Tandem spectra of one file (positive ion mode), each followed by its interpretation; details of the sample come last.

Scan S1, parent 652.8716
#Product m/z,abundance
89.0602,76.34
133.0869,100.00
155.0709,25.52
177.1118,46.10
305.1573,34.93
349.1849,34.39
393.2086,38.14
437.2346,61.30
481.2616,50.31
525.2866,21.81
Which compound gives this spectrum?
Small ions: 89.0602 C4H9O2+. Often a marker: 89.0602 (polyethylene glycol unit); isomers are possible. tR 4.4 min.

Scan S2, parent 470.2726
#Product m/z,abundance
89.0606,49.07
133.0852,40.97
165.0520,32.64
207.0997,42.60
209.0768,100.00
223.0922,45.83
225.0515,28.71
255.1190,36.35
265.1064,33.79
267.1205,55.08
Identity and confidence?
Small ions: 89.0606 C4H9O2+. Often a marker: 89.0606 (polyethylene glycol unit); isomers are possible. tR 4.3 min.

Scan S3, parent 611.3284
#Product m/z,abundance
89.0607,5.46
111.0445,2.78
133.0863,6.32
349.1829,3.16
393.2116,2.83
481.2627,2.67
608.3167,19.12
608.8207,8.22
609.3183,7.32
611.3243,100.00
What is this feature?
Small ions: 89.0607 C4H9O2+. Often a marker: 89.0607 (polyethylene glycol unit); isomers are possible. tR 4.3 min.

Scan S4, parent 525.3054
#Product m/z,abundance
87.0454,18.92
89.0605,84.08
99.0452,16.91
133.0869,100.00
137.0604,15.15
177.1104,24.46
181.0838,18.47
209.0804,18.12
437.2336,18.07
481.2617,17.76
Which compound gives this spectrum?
Small ions: 99.0452 C5H7O2+, 89.0605 C4H9O2+, 87.0454 C4H7O2+. Often a marker: 89.0605 (polyethylene glycol unit); isomers are possible. tR 4.6 min.

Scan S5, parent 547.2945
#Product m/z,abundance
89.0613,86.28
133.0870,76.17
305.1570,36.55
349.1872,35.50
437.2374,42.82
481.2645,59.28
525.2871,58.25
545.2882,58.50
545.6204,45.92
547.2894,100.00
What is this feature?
Small ions: 89.0613 C4H9O2+. Often a marker: 89.0613 (polyethylene glycol unit); isomers are possible. tR 4.6 min.

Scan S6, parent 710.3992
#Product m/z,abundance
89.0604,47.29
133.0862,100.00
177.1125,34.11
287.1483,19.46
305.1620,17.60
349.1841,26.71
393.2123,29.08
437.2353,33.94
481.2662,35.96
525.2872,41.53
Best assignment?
Small ions: 89.0604 C4H9O2+. Often a marker: 89.0604 (polyethylene glycol unit); isomers are possible. tR 4.5 min.

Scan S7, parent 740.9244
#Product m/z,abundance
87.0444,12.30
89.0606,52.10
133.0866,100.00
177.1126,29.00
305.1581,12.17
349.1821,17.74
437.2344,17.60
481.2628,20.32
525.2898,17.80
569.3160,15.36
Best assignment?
Small ions: 89.0606 C4H9O2+, 87.0444 C4H7O2+. Often a marker: 89.0606 (polyethylene glycol unit); isomers are possible. tR 4.5 min.

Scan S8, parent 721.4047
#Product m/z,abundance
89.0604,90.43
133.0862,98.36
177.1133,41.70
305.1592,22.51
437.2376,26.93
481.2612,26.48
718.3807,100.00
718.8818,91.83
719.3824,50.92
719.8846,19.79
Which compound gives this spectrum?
Small ions: 89.0604 C4H9O2+. Often a marker: 89.0604 (polyethylene glycol unit); isomers are possible. tR 4.5 min.

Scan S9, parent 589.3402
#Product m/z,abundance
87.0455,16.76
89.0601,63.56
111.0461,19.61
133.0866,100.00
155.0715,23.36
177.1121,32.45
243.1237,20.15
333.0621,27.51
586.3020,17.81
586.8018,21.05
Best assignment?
Small ions: 89.0601 C4H9O2+, 87.0455 C4H7O2+. Often a marker: 89.0601 (polyethylene glycol unit); isomers are possible. tR 4.3 min.

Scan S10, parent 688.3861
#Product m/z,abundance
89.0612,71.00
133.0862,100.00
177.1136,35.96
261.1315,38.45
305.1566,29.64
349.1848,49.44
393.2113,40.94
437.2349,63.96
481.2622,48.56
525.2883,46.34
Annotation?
Small ions: 89.0612 C4H9O2+. Often a marker: 89.0612 (polyethylene glycol unit); isomers are possible. tR 4.5 min.

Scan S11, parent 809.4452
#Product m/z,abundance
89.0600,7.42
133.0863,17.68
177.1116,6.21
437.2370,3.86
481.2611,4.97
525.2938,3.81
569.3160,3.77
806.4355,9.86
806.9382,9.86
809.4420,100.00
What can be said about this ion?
Small ions: 89.0600 C4H9O2+. Often a marker: 89.0600 (polyethylene glycol unit); isomers are possible. tR 4.6 min.

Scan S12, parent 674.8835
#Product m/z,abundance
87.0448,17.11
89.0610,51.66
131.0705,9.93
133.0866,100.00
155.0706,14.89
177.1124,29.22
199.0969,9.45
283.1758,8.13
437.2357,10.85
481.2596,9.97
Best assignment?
Small ions: 89.0610 C4H9O2+, 87.0448 C4H7O2+. Often a marker: 89.0610 (polyethylene glycol unit); isomers are possible. tR 4.5 min.

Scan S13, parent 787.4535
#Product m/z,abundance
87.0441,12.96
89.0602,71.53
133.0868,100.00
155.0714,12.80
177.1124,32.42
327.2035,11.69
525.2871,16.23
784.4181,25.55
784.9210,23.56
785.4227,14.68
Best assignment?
Small ions: 89.0602 C4H9O2+, 87.0441 C4H7O2+. Often a marker: 89.0602 (polyethylene glycol unit); isomers are possible. tR 4.6 min.

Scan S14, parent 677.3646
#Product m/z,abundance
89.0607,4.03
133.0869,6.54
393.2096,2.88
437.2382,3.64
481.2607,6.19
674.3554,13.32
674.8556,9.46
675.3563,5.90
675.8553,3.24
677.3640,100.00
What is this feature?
Small ions: 89.0607 C4H9O2+. Often a marker: 89.0607 (polyethylene glycol unit); isomers are possible. tR 4.4 min.

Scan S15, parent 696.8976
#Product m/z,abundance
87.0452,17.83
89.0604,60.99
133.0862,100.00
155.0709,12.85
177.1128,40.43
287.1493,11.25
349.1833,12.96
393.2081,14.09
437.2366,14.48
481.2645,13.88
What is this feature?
Small ions: 89.0604 C4H9O2+, 87.0452 C4H7O2+. Often a marker: 89.0604 (polyethylene glycol unit); isomers are possible. tR 4.5 min.

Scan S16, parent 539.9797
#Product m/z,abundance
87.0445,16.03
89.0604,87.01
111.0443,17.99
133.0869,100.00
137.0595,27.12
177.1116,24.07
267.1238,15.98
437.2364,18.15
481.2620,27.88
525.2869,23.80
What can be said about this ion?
Small ions: 89.0604 C4H9O2+, 87.0445 C4H7O2+. Often a marker: 89.0604 (polyethylene glycol unit); isomers are possible. tR 4.6 min.

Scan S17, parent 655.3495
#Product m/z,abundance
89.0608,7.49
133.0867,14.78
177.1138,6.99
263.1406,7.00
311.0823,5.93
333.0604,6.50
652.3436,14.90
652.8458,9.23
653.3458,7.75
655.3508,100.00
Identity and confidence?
Small ions: 89.0608 C4H9O2+. Often a marker: 89.0608 (polyethylene glycol unit); isomers are possible. tR 4.4 min.

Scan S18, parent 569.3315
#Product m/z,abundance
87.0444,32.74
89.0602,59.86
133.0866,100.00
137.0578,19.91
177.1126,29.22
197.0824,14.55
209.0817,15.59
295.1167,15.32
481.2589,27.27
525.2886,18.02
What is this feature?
Best ion formula, uncertain: C30H49O10+. A better scan would help confirm this. (p = 0.78). tR 4.7 min.
Annotated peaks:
- 87.0444 C4H7O2+
- 89.0602 C4H9O2+
- 133.0866 C6H13O3+
- 177.1126 C8H17O4+
- 481.2589 C29H37O6+

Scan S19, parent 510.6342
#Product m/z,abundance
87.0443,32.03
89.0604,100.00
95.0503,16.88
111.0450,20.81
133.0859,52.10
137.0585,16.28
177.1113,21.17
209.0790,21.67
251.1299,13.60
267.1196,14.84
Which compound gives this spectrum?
Small ions: 95.0503 C6H7O+, 89.0604 C4H9O2+, 87.0443 C4H7O2+. Often a marker: 89.0604 (polyethylene glycol unit); isomers are possible. tR 4.6 min.

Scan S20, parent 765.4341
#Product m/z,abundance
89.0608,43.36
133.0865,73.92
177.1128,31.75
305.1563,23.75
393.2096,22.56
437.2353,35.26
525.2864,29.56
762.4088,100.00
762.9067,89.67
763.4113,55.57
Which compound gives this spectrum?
Small ions: 89.0608 C4H9O2+. Often a marker: 89.0608 (polyethylene glycol unit); isomers are possible. tR 4.6 min.

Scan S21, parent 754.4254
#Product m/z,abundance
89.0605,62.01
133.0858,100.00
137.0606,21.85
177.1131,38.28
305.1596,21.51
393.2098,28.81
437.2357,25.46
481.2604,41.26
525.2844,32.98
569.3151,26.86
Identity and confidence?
Small ions: 89.0605 C4H9O2+. Often a marker: 89.0605 (polyethylene glycol unit); isomers are possible. tR 4.6 min.

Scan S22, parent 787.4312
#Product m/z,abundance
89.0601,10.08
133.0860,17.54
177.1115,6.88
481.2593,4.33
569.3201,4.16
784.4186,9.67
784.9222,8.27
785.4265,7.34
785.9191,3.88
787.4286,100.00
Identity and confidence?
Small ions: 89.0601 C4H9O2+. Often a marker: 89.0601 (polyethylene glycol unit); isomers are possible. tR 4.6 min.

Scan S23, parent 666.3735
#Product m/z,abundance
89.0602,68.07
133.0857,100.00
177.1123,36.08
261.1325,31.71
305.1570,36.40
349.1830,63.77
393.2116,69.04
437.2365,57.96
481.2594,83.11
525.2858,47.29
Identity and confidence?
Small ions: 89.0602 C4H9O2+. Often a marker: 89.0602 (polyethylene glycol unit); isomers are possible. tR 4.4 min.

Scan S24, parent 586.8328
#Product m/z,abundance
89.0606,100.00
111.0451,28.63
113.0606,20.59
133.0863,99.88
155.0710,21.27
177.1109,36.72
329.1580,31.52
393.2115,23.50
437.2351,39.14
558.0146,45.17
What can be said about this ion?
Small ions: 89.0606 C4H9O2+. Often a marker: 89.0606 (polyethylene glycol unit); isomers are possible. tR 4.3 min.

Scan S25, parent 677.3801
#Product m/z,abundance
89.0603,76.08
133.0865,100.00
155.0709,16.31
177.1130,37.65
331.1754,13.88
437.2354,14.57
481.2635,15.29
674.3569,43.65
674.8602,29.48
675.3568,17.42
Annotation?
Small ions: 89.0603 C4H9O2+. Often a marker: 89.0603 (polyethylene glycol unit); isomers are possible. tR 4.5 min.

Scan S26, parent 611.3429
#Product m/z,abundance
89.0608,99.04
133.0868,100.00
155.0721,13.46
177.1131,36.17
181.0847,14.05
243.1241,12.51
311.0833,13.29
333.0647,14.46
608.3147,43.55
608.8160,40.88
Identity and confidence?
C33H47N4O7+; most likely C33H46N4O7 as [M+H]+. No structure assigned. A better scan would help confirm this. (p = 0.79). tR 4.4 min.
Annotated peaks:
- 155.0721 C8H11O3+
- 311.0833 C20H11N2O2+
- 333.0647 C17H9N4O4+

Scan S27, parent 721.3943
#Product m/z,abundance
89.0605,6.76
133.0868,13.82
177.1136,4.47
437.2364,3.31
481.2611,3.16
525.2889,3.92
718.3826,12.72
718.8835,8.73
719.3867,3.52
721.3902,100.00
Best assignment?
Small ions: 89.0605 C4H9O2+. Often a marker: 89.0605 (polyethylene glycol unit); isomers are possible. tR 4.5 min.

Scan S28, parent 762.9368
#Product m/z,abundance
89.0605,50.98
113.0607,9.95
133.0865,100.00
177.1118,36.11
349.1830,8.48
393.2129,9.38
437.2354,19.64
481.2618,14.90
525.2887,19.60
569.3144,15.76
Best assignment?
Small ions: 89.0605 C4H9O2+. Often a marker: 89.0605 (polyethylene glycol unit); isomers are possible. tR 4.6 min.

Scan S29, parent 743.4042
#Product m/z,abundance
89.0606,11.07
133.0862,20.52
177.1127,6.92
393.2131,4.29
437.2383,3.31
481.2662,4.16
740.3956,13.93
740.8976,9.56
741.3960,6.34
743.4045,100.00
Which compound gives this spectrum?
Small ions: 89.0606 C4H9O2+. Often a marker: 89.0606 (polyethylene glycol unit); isomers are possible. tR 4.5 min.

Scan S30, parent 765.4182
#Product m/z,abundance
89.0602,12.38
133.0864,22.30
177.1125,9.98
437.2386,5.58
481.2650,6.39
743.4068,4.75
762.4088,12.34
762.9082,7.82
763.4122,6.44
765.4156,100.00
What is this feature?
Small ions: 89.0602 C4H9O2+. Often a marker: 89.0602 (polyethylene glycol unit); isomers are possible. tR 4.5 min.

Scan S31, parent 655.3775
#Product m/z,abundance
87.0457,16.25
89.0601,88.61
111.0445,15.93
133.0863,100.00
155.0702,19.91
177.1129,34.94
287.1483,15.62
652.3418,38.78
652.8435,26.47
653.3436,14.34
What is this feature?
Small ions: 89.0601 C4H9O2+, 87.0457 C4H7O2+. Often a marker: 89.0601 (polyethylene glycol unit); isomers are possible. tR 4.4 min.

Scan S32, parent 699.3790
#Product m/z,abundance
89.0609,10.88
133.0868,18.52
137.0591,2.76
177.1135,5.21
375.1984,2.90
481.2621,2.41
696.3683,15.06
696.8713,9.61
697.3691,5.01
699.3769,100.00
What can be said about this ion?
Small ions: 89.0609 C4H9O2+. Often a marker: 89.0609 (polyethylene glycol unit); isomers are possible. tR 4.4 min.

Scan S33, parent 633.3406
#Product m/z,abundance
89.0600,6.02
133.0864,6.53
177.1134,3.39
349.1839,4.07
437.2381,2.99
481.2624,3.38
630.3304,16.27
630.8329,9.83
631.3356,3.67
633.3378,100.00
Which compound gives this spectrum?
Small ions: 89.0600 C4H9O2+. Often a marker: 89.0600 (polyethylene glycol unit); isomers are possible. tR 4.4 min.

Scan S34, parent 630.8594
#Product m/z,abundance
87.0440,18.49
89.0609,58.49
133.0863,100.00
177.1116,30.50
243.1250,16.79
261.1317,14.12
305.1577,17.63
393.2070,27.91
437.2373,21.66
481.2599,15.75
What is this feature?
Small ions: 89.0609 C4H9O2+, 87.0440 C4H7O2+. Often a marker: 89.0609 (polyethylene glycol unit); isomers are possible. tR 4.4 min.

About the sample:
Study organism: Homo sapiens
MS platform: maXis
Study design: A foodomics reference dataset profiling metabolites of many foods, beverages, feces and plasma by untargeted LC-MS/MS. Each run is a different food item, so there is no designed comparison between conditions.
Sample: method: C18 RP-UHPLC, positive polarity, Bruker maXis Impact; extract: ethanol
Title: CIAO C18-LC-MS/MS Positive Polarity
